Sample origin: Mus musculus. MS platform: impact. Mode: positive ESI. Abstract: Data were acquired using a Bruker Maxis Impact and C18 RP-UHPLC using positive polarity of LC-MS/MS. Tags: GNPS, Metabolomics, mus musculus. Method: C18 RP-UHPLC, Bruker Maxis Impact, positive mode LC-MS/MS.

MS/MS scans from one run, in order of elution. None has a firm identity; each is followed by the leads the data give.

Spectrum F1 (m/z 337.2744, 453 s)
67.054;18 C5H7+ | 69.070;11 C5H9+ | 79.054;17 C6H7+ | 81.070;65 C6H9+ | 83.085;15 C6H11+ | 91.054;17 C7H7+ | 93.069;22 C7H9+ | 95.085;85 C7H11+ | 97.064;9 C6H9O+ | 105.069;23 C8H9+ | 107.086;21 C8H11+ | 109.101;47 C8H13+ | 119.085;19 C9H11+ | 121.101;19 C9H13+ | 123.117;21 C9H15+ | 133.100;29 C10H13+ | 135.116;15 C10H15+ | 137.132;14 C10H17+ | 147.116;24 C11H15+ loss of C10H22O3 | 161.132;9 C12H17+ loss of C9H20O3 | 163.149;9 C12H19+ loss of C9H18O3 | 337.274;100 precursor
Interpretation: Tentatively the lipid MG 18:2 (C21H38O4, [M+H-H2O]+). (p = 0.58)

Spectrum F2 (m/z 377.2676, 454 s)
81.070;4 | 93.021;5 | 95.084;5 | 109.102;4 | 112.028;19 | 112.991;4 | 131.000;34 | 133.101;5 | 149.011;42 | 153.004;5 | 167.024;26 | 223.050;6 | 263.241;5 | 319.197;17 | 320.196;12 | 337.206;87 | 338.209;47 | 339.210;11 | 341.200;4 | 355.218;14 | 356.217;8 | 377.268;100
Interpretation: The ion is C21H38NaO4+. Another ion of the same compound would help confirm this. Some main peaks are unassigned, so the spectrum may be mixed.

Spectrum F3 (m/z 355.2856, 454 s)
67.054;22 C5H7+ | 81.070;65 C6H9+ | 93.070;25 C7H9+ | 95.085;100 C7H11+ | 105.071;23 | 107.085;28 C8H11+ | 109.102;66 C8H13+ | 119.086;38 C9H11+ | 121.101;37 C9H13+ | 123.116;47 C9H15+ | 133.101;46 C10H13+ | 135.117;33 C10H15+ | 137.130;26 | 147.116;51 C11H15+ | 149.133;25 C11H17+ | 151.146;20 | 161.132;32 C12H17+ loss of C9H22O4 | 163.147;33 C12H19+ loss of C9H20O4 | 175.148;23 C13H19+ loss of C8H20O4 | 245.226;51 C18H29+ loss of C3H10O4 | 263.236;75 C18H31O+ loss of C3H8O3 | 337.274;21 C21H37O3+ loss of H2O
Interpretation: C21H39O4+; most likely C21H38O4 as [M+H]+. No structure assigned. (p = 0.94)

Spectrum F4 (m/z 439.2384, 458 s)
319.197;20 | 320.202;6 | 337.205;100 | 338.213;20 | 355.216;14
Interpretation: Formula candidates: C21H35N4O4S+, score 0.10.

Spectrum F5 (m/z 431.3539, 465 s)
151.075;100 C9H11O2+ | 152.078;6 | 237.107;4 | 311.296;29 | 312.302;10 | 319.195;2 | 337.205;20 | 338.214;4
Interpretation: C28H47O3+; most likely C28H46O3 as [M+H]+. No structure assigned. Class: Prenol lipids. This scan alone may not settle the call. (p = 0.79).
Structure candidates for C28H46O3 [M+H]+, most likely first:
0.07 Cc1c(O)cc2c(c1C)OC(C)(C(=O)CCC(C)CCCC(C)CCCC(C)C)CC2 (in silico)
0.04 Cc1c(O)cc2c(c1C)OC(C)(CCCC(C)CCCC(C)CCCC(C)C)CC2=O
0.89 none of these

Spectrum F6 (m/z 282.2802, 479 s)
69.070;25 C5H9+ | 81.070;35 C6H9+ | 83.086;100 C6H11+ loss of C12H25NO | 93.070;61 C7H9+ loss of C11H27NO | 95.085;47 C7H11+ loss of C11H25NO | 97.064;42 C6H9O+ loss of C12H27N | 97.101;74 C7H13+ loss of C11H23NO | 100.076;69 C5H10NO+ loss of C13H26 | 107.085;66 C8H11+ loss of C10H25NO | 109.101;36 C8H13+ loss of C10H23NO | 111.081;52 C7H11O+ loss of C11H25N | 111.116;26 C8H15+ loss of C10H21NO | 114.091;65 C6H12NO+ loss of C12H24 | 121.101;65 C9H13+ loss of C9H23NO | 125.095;44 C8H13O+ loss of C10H23N | 128.106;35 C7H14NO+ loss of C11H22 | 135.116;73 C10H15+ loss of C8H21NO | 149.132;51 C11H17+ loss of C7H19NO | 240.269;59 C16H34N+ loss of C2H2O | 247.243;41 | 265.254;30 | 282.279;56 precursor
Interpretation: Tentatively the lipid FA 18:1 amide (C18H35NO, [M+H]+). (p = 0.51)

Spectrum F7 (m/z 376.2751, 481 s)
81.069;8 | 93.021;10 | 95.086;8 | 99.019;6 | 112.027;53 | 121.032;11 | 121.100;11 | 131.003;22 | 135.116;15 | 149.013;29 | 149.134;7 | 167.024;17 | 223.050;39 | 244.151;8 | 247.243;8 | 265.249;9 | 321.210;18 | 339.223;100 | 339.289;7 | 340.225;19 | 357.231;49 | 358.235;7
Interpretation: Fragments with one fitting formula: 135.116 C10H15+, 121.100 C9H13+, 99.019 C3H3N2O2+, 95.086 C7H11+, 81.069 C6H9+.

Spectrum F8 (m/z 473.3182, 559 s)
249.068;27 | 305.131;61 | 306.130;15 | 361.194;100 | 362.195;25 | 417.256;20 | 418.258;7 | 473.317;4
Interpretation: C29H46O3P+; most likely C29H45O3P as [M+H]+. No structure assigned.

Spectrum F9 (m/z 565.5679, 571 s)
281.295;18 C18H37N2+ | 282.280;100 C18H36NO+ | 283.284;22 | 284.286;6 | 299.304;17 C18H39N2O+ | 309.329;14 | 310.312;99 | 311.317;19 | 327.338;23 C20H43N2O+ | 328.344;6 | 565.571;11 precursor
Interpretation: Likely N-[2-(hexadecanoylamino)ethyl]octadecanamide, CCCCCCCCCCCCCCCCCC(=O)NCCNC(=O)CCCCCCCCCCCCCCC or a close isomer (C36H72N2O2, [M+H]+). Class: Fatty Acyls. (p = 0.73).
Structure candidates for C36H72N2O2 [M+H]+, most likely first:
0.73 N-[2-(hexadecanoylamino)ethyl]octadecanamide, CCCCCCCCCCCCCCCCCC(=O)NCCNC(=O)CCCCCCCCCCCCCCC
0.27 none of these

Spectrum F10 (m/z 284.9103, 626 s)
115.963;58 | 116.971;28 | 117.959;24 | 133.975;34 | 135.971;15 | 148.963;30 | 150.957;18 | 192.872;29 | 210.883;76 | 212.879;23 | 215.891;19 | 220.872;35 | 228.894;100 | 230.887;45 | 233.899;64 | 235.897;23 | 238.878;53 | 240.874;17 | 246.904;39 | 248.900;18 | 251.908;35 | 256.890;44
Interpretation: Likely inorganic or metal-containing ion. (p = 0.80)

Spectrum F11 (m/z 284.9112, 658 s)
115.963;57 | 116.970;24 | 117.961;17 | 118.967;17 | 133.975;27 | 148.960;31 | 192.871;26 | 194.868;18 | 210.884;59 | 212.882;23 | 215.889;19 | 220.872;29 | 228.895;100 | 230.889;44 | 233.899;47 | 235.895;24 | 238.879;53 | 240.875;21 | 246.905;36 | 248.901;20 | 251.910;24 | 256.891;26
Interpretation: Likely inorganic or metal-containing ion. (p = 0.80)

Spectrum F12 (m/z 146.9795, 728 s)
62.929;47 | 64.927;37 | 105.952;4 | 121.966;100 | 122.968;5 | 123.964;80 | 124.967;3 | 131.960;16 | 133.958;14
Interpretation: Likely inorganic or metal-containing ion. (p = 0.80)

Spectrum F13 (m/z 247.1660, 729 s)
83.061;3 | 107.060;11 C6H7N2+ loss of C6H12N4 | 124.086;100 C6H10N3+ loss of C6H9N3 | 125.089;6 | 136.091;3 | 148.085;25 | 149.086;4 | 164.990;3 | 165.114;7 | 189.112;5 C10H13N4+ loss of C2H6N2
Interpretation: Tentative composition C12H19N6+. This scan alone may not settle the call. (p = 0.69)

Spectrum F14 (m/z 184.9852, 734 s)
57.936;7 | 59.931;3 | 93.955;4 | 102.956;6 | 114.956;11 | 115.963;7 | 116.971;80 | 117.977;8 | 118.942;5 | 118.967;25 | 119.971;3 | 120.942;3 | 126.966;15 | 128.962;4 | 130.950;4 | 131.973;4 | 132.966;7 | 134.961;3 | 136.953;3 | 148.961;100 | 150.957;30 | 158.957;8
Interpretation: Likely inorganic or metal-containing ion. (p = 0.80)

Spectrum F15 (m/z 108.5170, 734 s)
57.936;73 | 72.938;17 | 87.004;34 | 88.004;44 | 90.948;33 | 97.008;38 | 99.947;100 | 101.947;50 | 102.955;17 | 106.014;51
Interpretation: Likely inorganic or metal-containing ion. This scan alone may not settle the call. (p = 0.78)

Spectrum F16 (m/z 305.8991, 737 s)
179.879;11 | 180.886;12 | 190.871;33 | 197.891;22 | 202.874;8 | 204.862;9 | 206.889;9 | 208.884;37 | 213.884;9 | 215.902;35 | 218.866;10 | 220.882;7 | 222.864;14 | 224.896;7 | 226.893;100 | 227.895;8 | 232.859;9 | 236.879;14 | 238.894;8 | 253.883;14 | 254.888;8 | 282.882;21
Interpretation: Likely inorganic or metal-containing ion. (p = 0.80)

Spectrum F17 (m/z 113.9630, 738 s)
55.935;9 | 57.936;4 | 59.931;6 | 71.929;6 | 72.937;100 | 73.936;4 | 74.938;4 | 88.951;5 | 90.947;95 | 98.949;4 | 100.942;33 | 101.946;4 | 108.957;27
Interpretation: Likely inorganic or metal-containing ion. (p = 0.80)

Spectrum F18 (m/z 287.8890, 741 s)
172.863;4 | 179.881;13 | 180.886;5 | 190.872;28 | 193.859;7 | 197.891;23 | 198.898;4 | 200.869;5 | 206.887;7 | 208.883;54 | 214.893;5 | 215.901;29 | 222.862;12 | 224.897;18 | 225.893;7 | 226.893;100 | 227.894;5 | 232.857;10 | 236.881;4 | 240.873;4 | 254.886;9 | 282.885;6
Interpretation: Likely inorganic or metal-containing ion. (p = 0.80)

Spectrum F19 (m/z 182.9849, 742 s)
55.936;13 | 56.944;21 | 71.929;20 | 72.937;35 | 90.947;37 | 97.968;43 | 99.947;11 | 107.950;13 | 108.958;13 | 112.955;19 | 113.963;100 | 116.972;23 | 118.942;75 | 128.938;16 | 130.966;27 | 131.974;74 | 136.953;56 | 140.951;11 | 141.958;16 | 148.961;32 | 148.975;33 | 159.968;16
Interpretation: Likely inorganic or metal-containing ion. (p = 0.80)
